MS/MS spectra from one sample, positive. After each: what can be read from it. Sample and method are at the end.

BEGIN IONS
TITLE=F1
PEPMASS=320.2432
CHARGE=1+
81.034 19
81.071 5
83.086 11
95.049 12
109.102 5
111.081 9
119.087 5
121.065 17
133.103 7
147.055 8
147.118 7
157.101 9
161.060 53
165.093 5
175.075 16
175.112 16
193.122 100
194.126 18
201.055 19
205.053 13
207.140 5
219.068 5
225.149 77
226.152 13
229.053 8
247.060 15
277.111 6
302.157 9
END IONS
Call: Ion formula probably C16H34NO5+. The call may need more than this one scan. Elutes at 3.8 min.

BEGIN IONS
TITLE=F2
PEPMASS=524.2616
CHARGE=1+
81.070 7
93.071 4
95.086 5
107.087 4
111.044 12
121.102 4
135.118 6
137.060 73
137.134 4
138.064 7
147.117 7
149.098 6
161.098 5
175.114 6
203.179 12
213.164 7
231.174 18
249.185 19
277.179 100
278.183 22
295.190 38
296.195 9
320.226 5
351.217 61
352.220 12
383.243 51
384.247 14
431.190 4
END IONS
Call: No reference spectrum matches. Formula: undetermined. Losses from the precursor: C2H8NO4P to 383.243. Low-mass fragments fit 147.117 C11H15+, 95.086 C7H11+, 81.070 C6H9+. Elutes at 3.8 min.

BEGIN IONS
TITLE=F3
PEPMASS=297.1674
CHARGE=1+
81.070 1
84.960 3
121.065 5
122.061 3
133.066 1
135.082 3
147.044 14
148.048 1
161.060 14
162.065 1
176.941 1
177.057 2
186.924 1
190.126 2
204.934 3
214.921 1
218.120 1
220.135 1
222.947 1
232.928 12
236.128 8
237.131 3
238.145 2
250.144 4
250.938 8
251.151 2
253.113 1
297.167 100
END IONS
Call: Likely inorganic or metal-containing ion. A better scan would help confirm this. Elutes at 3.8 min.

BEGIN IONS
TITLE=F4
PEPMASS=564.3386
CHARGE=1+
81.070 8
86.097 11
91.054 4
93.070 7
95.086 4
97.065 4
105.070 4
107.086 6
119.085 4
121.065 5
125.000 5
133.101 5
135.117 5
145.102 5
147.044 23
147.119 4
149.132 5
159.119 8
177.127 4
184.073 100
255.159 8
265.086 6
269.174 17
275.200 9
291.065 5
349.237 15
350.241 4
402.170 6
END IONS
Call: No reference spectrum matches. Formula: undetermined. Low-mass fragments fit 149.132 C11H17+, 145.102 C11H13+, 107.086 C8H11+, 93.070 C7H9+, 86.097 C5H12N+, 81.070 C6H9+. Elutes at 3.8 min.

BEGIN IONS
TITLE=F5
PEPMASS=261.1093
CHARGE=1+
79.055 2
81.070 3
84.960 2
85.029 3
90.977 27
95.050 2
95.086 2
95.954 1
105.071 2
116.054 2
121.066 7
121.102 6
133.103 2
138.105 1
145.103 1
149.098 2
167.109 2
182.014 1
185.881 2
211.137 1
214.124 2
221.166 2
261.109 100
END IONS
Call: Ion formula probably C13H18NaO4+. A better scan would help confirm this. Elutes at 3.7 min.

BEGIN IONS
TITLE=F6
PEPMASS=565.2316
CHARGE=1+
91.055 2
105.071 2
107.086 3
119.050 6
121.066 8
140.070 7 C7H10NO2+
147.044 100 C9H7O2+
148.048 10
184.075 4
223.079 5
247.079 5
263.070 29 C17H11O3+
264.076 4
265.086 27 C17H13O3+
266.093 6
275.204 5
282.112 42 C17H16NO3+
283.121 9
291.064 91 C18H11O4+
292.068 21
349.244 6
350.245 3
419.196 15 C25H27N2O4+ loss of C9H6O2
420.208 5
428.150 25 C26H22NO5+ loss of C8H11NO
429.152 11
446.159 12 C26H24NO6+ loss of C8H9N
447.353 2
END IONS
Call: [M+H]+ of C34H32N2O6; best candidate, uncertain: O=C(C=Cc1ccc2c(c1)C(C(=O)NCCc1ccc(O)cc1)C(c1ccc(O)cc1)O2)NCCc1ccc(O)cc1. Elutes at 3.7 min.
Ranked candidates for C34H32N2O6 [M+H]+: O=C(C=Cc1ccc2c(c1)C(C(=O)NCCc1ccc(O)cc1)C(c1ccc(O)cc1)O2)NCCc1ccc(O)cc1, p=60%; none of these, p=40%

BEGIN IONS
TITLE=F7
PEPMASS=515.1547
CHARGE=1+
109.028 4
117.035 2
121.066 1
127.039 3
145.028 22 C9H5O2+
146.034 3
177.055 100 C10H9O3+
178.058 12
285.078 2
303.086 7 C16H15O6+
304.094 2
447.356 2
END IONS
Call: C26H27O11+; most likely C26H26O11 as [M+H]+. No structure assigned. Class: Cinnamic acids and derivatives. Elutes at 3.7 min.
Ranked candidates for C26H28O12 [M+H-H2O]+: COc1cc(C=CC(=O)OC2C(O)C(O)C(O)C(OC(=O)C=Cc3ccc(O)c(OC)c3)C2O)ccc1O, p=9%; COc1cc(C=CC(=O)OC2C(O)C(O)C(OC(=O)C=Cc3ccc(O)c(OC)c3)C(O)C2O)ccc1O, p=6%; none of these, p=85%

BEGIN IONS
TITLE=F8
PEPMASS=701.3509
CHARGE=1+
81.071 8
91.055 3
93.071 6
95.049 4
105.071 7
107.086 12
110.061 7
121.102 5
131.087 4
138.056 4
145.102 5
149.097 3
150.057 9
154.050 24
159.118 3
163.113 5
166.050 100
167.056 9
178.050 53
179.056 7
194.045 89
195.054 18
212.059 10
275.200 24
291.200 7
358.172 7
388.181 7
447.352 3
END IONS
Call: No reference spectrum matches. Ranked ion formulas (unconfirmed): C40H47F2N4O5+ (score 0.60, explains 100%); C43H46FN4O4+ (score 0.34, explains 100%). If right, neutral C40H46F2N4O5, [M+H]+. Assuming C40H47F2N4O5+: main product ions: 291.200 C13H25F2N4O+, 163.113 C8H16FO2+, 150.057 C5H9FNO3+, 105.071 C5H10FO+, 81.071 C6H9+. Elutes at 3.8 min.

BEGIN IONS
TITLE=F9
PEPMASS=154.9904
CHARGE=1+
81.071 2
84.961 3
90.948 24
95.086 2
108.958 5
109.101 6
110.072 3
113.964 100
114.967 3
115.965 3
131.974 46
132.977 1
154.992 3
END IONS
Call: Likely inorganic or metal-containing ion. Elutes at 3.7 min.

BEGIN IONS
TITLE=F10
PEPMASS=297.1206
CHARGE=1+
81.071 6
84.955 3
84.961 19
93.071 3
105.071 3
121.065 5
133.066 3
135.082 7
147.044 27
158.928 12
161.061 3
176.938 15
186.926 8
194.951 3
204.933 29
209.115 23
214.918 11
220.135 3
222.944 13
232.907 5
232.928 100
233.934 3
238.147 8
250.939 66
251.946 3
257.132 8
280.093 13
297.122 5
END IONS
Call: The ion is C15H18N2NaO3+. This ion alone may not settle the call. Much of the strong signal is not assigned to this ion. Elutes at 3.7 min.

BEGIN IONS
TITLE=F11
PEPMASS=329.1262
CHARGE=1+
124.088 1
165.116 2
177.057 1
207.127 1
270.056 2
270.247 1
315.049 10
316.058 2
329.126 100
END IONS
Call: The ion is C19H18N2NaO2+. This ion alone may not settle the call. Elutes at 3.7 min.

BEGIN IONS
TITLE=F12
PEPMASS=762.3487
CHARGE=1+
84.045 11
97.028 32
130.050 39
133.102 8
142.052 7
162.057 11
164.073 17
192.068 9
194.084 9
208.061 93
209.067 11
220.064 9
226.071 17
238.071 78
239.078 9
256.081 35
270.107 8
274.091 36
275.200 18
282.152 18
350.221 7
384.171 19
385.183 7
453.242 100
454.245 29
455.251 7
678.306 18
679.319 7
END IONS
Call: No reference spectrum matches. Formula: undetermined. Low-mass fragments fit 130.050 C5H8NO3+, 84.045 C4H6NO+. Elutes at 3.8 min.

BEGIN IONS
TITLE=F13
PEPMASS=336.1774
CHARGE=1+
81.071 3 C6H9+
93.071 2 C7H9+
95.050 1 C6H7O+
95.086 1 C7H11+
101.060 1 C5H9O2+
105.071 2 C8H9+
109.102 2 C8H13+
120.081 2 C8H10N+
121.065 1 C8H9O+
124.076 2 C7H10NO+
133.103 1
135.081 1 C9H11O+
137.061 2
147.045 2
178.051 2 C9H8NO3+ loss of C7H19NaO2
180.104 4
222.781 1
223.149 1
223.188 1
232.932 5
256.231 2
258.131 9 C10H21NNaO5+ loss of C6H6
259.137 2
278.177 2
297.121 2
304.151 26 C15H23NNaO4+ loss of CH4O
305.160 5 C15H24NNaO4+•
336.178 100 C16H27NNaO5+ precursor
END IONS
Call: Ion formula probably C16H27NNaO5+. This ion alone may not settle the call. Elutes at 3.7 min.

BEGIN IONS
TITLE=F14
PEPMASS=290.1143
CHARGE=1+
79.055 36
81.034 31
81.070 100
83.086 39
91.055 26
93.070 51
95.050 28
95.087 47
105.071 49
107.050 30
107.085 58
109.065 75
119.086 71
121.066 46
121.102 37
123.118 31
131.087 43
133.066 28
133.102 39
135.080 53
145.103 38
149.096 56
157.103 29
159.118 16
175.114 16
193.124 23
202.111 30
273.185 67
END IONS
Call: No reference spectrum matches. Ranked ion formulas (unconfirmed): C12H21NO5P+ (score 0.13, explains 81%). Losses from the precursor: C2H8NO4P to 149.096. Low-mass fragments fit 149.096 C10H13O+, 119.086 C9H11+, 107.085 C8H11+, 105.071 C8H9+, 95.087 C7H11+, 95.050 C6H7O+, 93.070 C7H9+, 91.055 C7H7+, 83.086 C6H11+, 81.070 C6H9+, 81.034 C5H5O+, 79.055 C6H7+. Often a marker: 91.055 (benzyl or tropylium); isomers are possible. Elutes at 3.8 min.

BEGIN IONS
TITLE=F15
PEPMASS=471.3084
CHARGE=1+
81.071 11 C6H9+
84.045 28 C4H6NO+
85.066 3 C5H9O+
95.086 4 C7H11+
102.055 17 C4H8NO2+
107.086 5 C8H11+
121.066 10
123.117 21 C9H15+
130.050 41 C5H8NO3+
133.102 4
135.117 3 C10H15+
137.097 4
145.051 4
148.060 57 C5H10NO4+
162.078 11 C9H10N2O+•
163.113 4 C11H15O+
202.108 37 C9H16NO4+
242.177 3
270.210 10
316.217 11
324.216 20 C18H30NO4+ loss of C6H13NO3
325.224 4 C15H33O7+ loss of C9H10N2
331.191 9
371.218 48 C18H31N2O6+ loss of C6H12O
372.221 16
424.313 5
447.353 4
471.307 100 C24H43N2O7+ precursor
END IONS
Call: Ion formula probably C24H43N2O7+. A better scan would help confirm this. Elutes at 3.7 min.

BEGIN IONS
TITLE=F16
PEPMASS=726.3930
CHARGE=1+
79.055 10 C6H7+
81.070 22 C6H9+
85.029 11 C4H5O2+
91.055 10 C7H7+
93.070 19 C7H9+
95.086 11 C7H11+
97.066 11 C6H9O+
107.085 15 C8H11+
119.085 15 C9H11+
127.040 10
131.087 13
133.101 21 C10H13+
135.117 17 C10H15+
145.101 14 C11H13+
149.098 12
149.133 17 C11H17+
159.117 27 C12H15+
177.127 28 C12H17O+
179.146 12
195.140 10
229.147 10
255.159 44 C14H23O4+
269.174 100 C15H25O4+
270.182 19
275.200 33 C18H27O2+
349.238 66 C21H33O4+
350.241 16
367.248 18 C21H35O5+
END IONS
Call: Ion formula probably C33H60NO16+. Elutes at 3.7 min.

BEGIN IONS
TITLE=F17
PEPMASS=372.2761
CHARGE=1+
81.070 19 C6H9+
97.029 7 C5H5O2+
107.087 5 C8H11+
109.065 6 C7H9O+
109.102 8
121.102 4
133.103 7
166.050 24 C8H8NO3+
166.123 26 C10H16NO+
176.070 22 C10H10NO2+ loss of C10H28O3
184.133 79 C10H18NO2+ loss of C10H20O3
185.139 10
194.048 14
198.152 12
208.136 8
216.160 100 C11H22NO3+ loss of C9H16O2
217.163 14
237.092 10
240.160 15 C13H22NO3+ loss of C7H16O2
244.096 41
252.097 9
292.129 8
293.137 9
322.242 12
325.122 23
326.180 12
354.265 20 C20H36NO4+ loss of H2O
356.230 12
END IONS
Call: Ion formula probably C20H38NO5+. Elutes at 3.7 min.

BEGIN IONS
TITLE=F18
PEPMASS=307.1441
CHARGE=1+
91.054 2
95.086 1
107.086 1
119.049 7 C8H7O+ loss of C11H12N2O
119.086 1
144.081 13 C10H10N+ loss of C9H9NO2
145.085 2
147.044 100 C9H7O2+ loss of C10H12N2
148.047 12
161.108 2
246.132 1
END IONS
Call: [M+H]+ of C19H18N2O2; best candidate, uncertain: O=C(C=Cc1ccc(O)cc1)NCCc1c[nH]c2ccccc12. Class: Indoles and derivatives. Elutes at 3.7 min.
Ranked candidates for C19H18N2O2 [M+H]+: O=C(C=Cc1ccc(O)cc1)NCCc1c[nH]c2ccccc12, p=57%; O=C(C=Cc1ccc(O)cc1)NCCc1cc2ccccc2[nH]1, p=3%; none of these, p=40%

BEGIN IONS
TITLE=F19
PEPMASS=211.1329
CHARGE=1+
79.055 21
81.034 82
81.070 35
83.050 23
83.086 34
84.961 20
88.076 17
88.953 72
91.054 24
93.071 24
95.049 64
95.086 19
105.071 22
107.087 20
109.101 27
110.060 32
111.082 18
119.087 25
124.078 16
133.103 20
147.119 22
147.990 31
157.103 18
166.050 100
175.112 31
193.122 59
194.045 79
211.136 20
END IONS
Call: The ion is C12H19O3+. Elutes at 3.6 min.

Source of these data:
Organism or sample type: Zea mays
MS platform: Q-Exactive
Preparation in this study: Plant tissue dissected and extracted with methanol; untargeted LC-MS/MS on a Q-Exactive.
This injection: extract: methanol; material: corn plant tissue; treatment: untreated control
Data set: Corn-Bacillus Interaction V
